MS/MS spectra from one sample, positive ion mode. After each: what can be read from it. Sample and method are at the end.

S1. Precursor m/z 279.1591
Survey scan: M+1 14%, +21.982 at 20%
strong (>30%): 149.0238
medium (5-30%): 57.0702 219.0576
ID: [M+H]+ of C16H22O4; probably Dibutyl phthalate, CCCCOC(=O)c1ccccc1C(=O)OCCCC or a near isomer. Estimated probability 0.82. Retention 0.3 min. Energy setting: 35.
Possible structures for C16H22O4 [M+H]+ (probability): Dibutyl phthalate, CCCCOC(=O)c1ccccc1C(=O)OCCCC 0.82 | Diisobutyl phthalate, CC(C)COC(=O)c1ccccc1C(=O)OCC(C)C 0.06 | not listed 0.12
Peaks: 57.0702: C4H9+ | 149.0238: C8H5O3+

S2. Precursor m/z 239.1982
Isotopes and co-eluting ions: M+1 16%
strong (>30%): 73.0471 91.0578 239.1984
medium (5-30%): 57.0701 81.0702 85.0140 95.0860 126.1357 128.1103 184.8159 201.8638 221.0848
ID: Likely siloxane background ion. Estimated probability 0.95. Retention 0.3 min. Energy setting: 35.

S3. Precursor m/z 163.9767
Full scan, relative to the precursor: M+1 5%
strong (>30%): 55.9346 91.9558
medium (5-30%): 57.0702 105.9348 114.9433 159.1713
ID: Likely inorganic or metal-containing ion. Estimated probability 0.80. Retention 0.3 min. Energy setting: 35.

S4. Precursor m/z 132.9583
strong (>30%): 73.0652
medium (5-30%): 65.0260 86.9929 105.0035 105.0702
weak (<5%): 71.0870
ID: No confident formula. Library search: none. The spectrum may be mixed. Retention 0.4 min. Energy setting: 35.

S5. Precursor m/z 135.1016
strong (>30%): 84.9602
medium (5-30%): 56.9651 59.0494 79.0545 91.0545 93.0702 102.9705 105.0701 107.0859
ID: Best ion formula, uncertain: C6H15O3+. Some main peaks are unassigned, so the spectrum may be mixed. The spectrum may be mixed. Retention 0.4 min. Energy setting: 35.

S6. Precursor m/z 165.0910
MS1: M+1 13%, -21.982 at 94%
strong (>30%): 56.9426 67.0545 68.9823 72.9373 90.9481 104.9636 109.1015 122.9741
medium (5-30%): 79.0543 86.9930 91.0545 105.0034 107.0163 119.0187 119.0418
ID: Best ion formula, uncertain: C10H13O2+. Some main peaks are unassigned, so the spectrum may be mixed. Retention 0.4 min. Energy setting: 35.

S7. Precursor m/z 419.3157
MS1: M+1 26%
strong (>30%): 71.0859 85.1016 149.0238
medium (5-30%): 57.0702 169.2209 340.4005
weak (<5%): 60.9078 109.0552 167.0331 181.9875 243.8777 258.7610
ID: Tentative formulas, best first: C26H43O4+, score 0.89. The first would be C26H42O4 as [M+H]+. Assuming C26H43O4+: peaks explained: 149.0238 C8H5O3+, 85.1016 C6H13+, 71.0859 C5H11+, 57.0702 C4H9+. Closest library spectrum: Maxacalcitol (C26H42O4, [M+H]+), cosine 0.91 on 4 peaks; too weak to name it. Retention 0.4 min. Energy setting: 35.

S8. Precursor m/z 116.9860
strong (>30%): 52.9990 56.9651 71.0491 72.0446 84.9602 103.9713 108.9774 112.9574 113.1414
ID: Likely inorganic or metal-containing ion. A better scan would help confirm this. Estimated probability 0.78. The spectrum may be mixed. Retention 0.4 min. Energy setting: 35.

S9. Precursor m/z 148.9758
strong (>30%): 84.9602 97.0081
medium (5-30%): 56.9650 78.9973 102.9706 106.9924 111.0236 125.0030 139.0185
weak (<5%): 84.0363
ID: Likely inorganic or metal-containing ion. A better scan would help confirm this. Estimated probability 0.78. The spectrum may be mixed. Retention 0.4 min. Energy setting: 35.

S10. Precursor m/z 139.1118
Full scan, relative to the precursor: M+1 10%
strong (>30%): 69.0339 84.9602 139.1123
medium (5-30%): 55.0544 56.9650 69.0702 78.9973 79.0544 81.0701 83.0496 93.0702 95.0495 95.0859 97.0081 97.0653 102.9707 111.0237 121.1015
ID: C9H15O+; most likely C9H14O as [M+H]+. No structure assigned. Estimated probability 0.84. Retention 0.4 min. Energy setting: 35.
Possible structures for C9H14O [M+H]+ (probability): Isophorone, CC1=CC(=O)CC(C)(C)C1 0.49 | 3,4,5-trimethylcyclohex-2-en-1-one, CC1=CC(=O)CC(C)C1C 0.09 | 3,5-dimethylcyclohept-2-en-1-one, CC1=CC(=O)CCC(C)C1 0.05 | 5-ethyl-3-methylcyclohex-2-en-1-one, CCC1CC(=O)C=C(C)C1 0.05 | not listed 0.32
Peaks: 55.0544: C4H7+ | 69.0339: C4H5O+ | 69.0702: C5H9+ | 79.0544: C6H7+ | 81.0701: C6H9+ | 83.0496: C5H7O+ | 93.0702: C7H9+ | 95.0495: C6H7O+ | 95.0859: C7H11+ | 97.0653: C6H9O+ | 121.1015: C9H13+ | 139.1123: C9H15O+ (precursor)

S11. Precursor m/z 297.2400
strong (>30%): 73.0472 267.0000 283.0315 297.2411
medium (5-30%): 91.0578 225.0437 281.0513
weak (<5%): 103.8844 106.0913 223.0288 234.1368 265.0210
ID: The ion is C16H34NaO3+. This ion alone may not settle the call. Some main peaks are unassigned, so the spectrum may be mixed. The spectrum may be mixed. Retention 0.4 min. Energy setting: 35.

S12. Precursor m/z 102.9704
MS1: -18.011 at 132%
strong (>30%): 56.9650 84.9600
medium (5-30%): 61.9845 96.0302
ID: Likely inorganic or metal-containing ion. Estimated probability 0.65. Retention 0.4 min. Energy setting: 35.

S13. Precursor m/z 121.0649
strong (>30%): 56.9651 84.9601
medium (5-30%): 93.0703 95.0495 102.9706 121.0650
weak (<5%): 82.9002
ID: Best ion formula, uncertain: C8H9O+. This spectrum alone may not be enough to confirm it. Some main peaks are unassigned, so the spectrum may be mixed. The spectrum may be mixed. Retention 0.4 min. Energy setting: 35.

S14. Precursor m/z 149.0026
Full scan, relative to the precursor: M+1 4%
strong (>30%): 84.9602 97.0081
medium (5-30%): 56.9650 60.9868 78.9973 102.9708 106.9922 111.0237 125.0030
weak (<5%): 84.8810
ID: Likely calcium adduct ion: CaC5H5N2O+. Estimated probability 0.70. Retention 0.4 min. Energy setting: 35.

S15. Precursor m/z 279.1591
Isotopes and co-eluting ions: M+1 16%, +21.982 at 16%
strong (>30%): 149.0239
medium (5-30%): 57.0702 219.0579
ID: [M+H]+ of C16H22O4; probably Dibutyl phthalate, CCCCOC(=O)c1ccccc1C(=O)OCCCC or a near isomer. Estimated probability 0.82. Retention 0.4 min. Energy setting: 35.
Possible structures for C16H22O4 [M+H]+ (probability): Dibutyl phthalate, CCCCOC(=O)c1ccccc1C(=O)OCCCC 0.82 | Diisobutyl phthalate, CC(C)COC(=O)c1ccccc1C(=O)OCC(C)C 0.06 | not listed 0.12
Peaks: 57.0702: C4H9+ | 149.0239: C8H5O3+

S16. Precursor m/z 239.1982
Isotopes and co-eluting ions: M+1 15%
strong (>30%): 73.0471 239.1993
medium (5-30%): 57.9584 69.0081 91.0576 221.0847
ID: Likely siloxane background ion. Estimated probability 0.95. Retention 0.4 min. Energy setting: 35.

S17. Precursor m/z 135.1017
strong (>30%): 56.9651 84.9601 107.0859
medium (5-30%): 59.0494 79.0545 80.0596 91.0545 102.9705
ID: Best ion formula, uncertain: C6H15O3+. Some main peaks are unassigned, so the spectrum may be mixed. The spectrum may be mixed. Retention 0.4 min. Energy setting: 35.

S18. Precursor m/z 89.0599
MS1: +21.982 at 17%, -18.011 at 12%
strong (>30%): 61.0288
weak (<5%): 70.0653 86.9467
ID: C4H9O2+; most likely C4H8O2 as [M+H]+. No structure assigned. Estimated probability 0.77. Retention 0.4 min. Energy setting: 35.
Possible structures for C4H8O2 [M+H]+ (probability): Ethyl acetate, CCOC(C)=O 0.32 | Isopropyl formate, CC(C)OC=O 0.08 | 1,3-Dioxane, C1COCOC1 0.03 | not listed 0.57
Peaks: 61.0288: C2H5O2+

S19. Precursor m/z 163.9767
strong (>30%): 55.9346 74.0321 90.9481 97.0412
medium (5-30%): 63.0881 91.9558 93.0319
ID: Likely inorganic or metal-containing ion. A better scan would help confirm this. Estimated probability 0.78. Retention 0.4 min. Energy setting: 35.

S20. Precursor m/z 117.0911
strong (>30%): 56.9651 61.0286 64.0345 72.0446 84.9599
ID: C6H13O2+; most likely C6H12O2 as [M+H]+. No structure assigned. Some main peaks are unassigned, so the spectrum may be mixed. The spectrum may be mixed. Retention 0.4 min. Energy setting: 35.

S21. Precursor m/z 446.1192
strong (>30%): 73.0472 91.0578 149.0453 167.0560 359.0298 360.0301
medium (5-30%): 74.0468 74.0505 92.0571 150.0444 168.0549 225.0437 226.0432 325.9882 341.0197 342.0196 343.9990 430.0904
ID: Likely siloxane background ion. Estimated probability 0.95. Retention 0.5 min. Energy setting: 35.

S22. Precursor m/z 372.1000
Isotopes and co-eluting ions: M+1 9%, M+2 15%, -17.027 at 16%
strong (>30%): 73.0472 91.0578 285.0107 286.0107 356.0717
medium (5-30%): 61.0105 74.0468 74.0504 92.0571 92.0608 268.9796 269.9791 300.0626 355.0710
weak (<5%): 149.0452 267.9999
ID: Likely metal adduct ion. A better scan would help confirm this. Estimated probability 0.91. Retention 0.5 min. Energy setting: 35.

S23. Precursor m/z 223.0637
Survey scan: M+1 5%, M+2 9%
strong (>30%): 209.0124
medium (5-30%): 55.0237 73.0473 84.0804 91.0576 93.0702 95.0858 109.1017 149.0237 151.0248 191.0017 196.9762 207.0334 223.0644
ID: Likely metal adduct ion. Estimated probability 0.55. Retention 0.5 min. Energy setting: 35.

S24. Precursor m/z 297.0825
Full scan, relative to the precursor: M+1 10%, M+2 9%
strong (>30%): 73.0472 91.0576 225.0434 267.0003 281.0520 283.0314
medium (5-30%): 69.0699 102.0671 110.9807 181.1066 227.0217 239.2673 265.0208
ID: Likely iron adduct ion: FeC10H25O4S+. Estimated probability 0.68. Retention 0.5 min. Energy setting: 35.

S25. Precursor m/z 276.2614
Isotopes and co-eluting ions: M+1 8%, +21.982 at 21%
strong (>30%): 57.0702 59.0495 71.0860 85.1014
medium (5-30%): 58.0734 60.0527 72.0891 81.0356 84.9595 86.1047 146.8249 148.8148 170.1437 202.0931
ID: C16H35O3+; most likely C16H34O3 as [M+H]+. No structure assigned. The selected precursor is its M+1 isotope peak. Estimated probability 0.92. Retention 0.5 min. Energy setting: 35.

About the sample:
Organism or sample type: Vibrio cholerae
Acquired on: Thermo Fusion Orbitrap
Strain: N16961 background
Material: bacterial cells
Method: rp pos
This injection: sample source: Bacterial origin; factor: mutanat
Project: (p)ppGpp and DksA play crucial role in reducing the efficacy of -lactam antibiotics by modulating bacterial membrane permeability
